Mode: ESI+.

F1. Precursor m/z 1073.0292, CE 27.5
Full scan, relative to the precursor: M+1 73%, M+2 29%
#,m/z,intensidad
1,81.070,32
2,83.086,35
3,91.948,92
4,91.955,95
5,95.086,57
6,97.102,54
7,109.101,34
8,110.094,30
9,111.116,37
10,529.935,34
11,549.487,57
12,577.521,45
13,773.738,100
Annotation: Composition C69H134NO6+; not identified further. This scan alone may not settle the call. Some main peaks are unassigned, so the spectrum may be mixed. It comes off at 1389 s.

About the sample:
Sample origin: Mus musculus
Acquired on: Thermo Q Exactive Orbitrap
Sample: treatment: dimethyl fumarate; medium: linoleic acid-enriched diet; material: blood plasma; sample source: Plasma; diet: LA; chromatography: Reversed phase; Thermo Acclaim C30 (150 x 2.1mm,3um)
Dataset: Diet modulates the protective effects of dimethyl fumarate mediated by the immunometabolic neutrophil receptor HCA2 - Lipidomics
